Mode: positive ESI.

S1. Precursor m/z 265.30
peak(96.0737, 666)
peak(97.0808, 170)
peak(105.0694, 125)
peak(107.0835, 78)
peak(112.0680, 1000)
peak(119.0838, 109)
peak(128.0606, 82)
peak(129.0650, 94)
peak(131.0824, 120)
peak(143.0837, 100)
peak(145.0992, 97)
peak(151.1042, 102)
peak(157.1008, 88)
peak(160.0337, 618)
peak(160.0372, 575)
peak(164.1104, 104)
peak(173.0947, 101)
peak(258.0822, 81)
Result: Unassigned. RT 17.0 min.

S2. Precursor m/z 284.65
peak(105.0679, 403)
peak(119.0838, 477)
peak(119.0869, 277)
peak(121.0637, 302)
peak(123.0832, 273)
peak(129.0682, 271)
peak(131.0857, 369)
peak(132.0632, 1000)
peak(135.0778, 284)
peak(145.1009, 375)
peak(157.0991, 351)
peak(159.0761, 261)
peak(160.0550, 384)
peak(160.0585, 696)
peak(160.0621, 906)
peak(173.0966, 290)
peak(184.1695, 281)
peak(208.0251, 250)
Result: No confident match or formula. RT 17.0 min.

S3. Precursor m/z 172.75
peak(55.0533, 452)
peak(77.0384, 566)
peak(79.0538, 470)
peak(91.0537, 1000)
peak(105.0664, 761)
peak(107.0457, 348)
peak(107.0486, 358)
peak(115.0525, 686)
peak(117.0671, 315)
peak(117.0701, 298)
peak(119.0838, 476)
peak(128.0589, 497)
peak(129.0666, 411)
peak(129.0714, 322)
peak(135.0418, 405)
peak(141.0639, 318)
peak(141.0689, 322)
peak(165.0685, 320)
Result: Unknown. RT 17.0 min.

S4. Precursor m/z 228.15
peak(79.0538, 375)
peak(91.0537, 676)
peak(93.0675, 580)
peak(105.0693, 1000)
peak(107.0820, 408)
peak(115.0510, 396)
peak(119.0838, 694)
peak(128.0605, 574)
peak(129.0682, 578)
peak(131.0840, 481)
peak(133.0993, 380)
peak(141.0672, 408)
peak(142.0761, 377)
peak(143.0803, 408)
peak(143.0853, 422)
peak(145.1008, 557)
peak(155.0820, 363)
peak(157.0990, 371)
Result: By mass alone: 143.0853 C11H11+, 107.0820 C3H11N2O2+. RT 17.0 min.

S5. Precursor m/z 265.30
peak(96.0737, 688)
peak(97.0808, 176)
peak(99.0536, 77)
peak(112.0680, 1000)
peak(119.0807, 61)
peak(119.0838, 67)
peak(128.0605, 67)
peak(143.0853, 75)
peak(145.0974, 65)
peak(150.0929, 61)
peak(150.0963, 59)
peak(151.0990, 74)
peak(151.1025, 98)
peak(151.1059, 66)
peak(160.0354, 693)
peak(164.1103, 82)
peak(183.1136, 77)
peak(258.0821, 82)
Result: Unassigned. RT 17.0 min.

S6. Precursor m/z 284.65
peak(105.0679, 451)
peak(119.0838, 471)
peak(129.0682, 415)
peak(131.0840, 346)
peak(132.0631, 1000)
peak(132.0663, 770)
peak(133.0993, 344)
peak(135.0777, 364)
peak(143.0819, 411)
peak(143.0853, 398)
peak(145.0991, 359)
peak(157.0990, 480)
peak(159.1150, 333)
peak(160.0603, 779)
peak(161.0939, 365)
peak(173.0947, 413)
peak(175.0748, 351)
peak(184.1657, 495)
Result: Unknown. RT 17.0 min.

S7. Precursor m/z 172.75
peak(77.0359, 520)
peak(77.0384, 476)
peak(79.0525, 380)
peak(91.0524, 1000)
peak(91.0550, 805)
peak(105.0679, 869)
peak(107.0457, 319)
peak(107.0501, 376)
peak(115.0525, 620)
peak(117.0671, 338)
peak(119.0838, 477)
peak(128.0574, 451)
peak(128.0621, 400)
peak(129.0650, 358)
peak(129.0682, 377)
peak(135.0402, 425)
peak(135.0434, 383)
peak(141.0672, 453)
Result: No annotation. RT 17.0 min.

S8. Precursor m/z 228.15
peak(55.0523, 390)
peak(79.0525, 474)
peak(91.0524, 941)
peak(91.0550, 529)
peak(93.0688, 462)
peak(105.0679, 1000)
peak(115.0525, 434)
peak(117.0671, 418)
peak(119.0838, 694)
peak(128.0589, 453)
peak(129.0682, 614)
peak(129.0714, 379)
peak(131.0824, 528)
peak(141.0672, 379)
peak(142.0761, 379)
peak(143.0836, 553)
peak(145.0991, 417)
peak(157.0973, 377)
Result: Unassigned. RT 17.0 min.

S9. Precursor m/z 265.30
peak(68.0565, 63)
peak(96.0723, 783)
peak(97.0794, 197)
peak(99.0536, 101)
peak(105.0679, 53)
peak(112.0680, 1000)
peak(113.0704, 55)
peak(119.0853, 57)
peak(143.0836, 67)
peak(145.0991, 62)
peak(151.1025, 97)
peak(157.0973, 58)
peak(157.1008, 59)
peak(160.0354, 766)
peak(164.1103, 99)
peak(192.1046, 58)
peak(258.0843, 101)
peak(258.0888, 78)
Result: Unassigned. RT 17.0 min.

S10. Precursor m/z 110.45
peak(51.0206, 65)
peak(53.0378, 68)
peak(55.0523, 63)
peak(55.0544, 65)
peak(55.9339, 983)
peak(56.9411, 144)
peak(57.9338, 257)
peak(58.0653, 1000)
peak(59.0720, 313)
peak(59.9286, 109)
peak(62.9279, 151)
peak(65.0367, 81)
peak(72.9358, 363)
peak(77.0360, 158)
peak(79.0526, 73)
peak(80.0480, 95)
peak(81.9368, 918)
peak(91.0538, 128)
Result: Unknown. RT 17.0 min.

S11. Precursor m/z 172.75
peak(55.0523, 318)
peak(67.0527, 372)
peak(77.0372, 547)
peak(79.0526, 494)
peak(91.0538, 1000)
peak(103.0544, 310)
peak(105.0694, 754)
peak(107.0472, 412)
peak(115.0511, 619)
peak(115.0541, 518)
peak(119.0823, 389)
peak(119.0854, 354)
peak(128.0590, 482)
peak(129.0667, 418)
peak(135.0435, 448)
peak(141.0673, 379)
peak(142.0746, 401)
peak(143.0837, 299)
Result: No annotation. RT 17.0 min.

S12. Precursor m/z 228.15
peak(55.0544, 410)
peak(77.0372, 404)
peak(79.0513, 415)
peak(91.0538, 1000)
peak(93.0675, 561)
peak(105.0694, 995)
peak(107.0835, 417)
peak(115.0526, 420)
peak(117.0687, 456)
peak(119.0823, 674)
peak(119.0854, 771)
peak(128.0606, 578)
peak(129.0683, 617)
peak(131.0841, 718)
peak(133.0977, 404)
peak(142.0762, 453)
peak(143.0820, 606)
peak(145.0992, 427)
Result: By mass alone: 119.0854 C9H11+, 55.0544 C4H7+. RT 17.0 min.

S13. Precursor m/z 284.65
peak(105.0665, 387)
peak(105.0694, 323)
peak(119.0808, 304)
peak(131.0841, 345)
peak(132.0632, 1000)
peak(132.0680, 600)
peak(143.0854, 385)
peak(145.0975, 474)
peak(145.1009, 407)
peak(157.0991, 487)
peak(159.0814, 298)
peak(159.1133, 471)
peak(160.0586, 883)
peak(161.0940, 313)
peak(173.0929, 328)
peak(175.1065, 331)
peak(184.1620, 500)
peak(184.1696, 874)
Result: Not annotated. RT 17.0 min.

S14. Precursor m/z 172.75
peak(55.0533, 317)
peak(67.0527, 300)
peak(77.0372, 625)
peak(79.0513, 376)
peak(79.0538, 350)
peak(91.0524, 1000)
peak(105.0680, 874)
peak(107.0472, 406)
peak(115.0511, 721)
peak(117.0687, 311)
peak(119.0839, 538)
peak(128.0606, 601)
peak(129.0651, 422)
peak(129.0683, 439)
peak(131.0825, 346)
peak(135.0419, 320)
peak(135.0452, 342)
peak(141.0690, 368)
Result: Unknown. RT 17.0 min.

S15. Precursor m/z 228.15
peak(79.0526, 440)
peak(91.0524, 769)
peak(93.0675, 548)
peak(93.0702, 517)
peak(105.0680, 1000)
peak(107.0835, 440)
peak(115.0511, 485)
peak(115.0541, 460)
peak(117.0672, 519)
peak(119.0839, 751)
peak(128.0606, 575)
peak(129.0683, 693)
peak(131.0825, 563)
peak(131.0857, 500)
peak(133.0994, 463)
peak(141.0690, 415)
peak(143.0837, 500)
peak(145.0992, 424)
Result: By mass alone: 131.0857 C10H11+, 115.0541 C9H7+, 93.0702 C7H9+. RT 17.0 min.

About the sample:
Study organism: Water
Material: drinking water passive sampler extract
Method: in-house method, reversed-phase LC-HRMS
Repository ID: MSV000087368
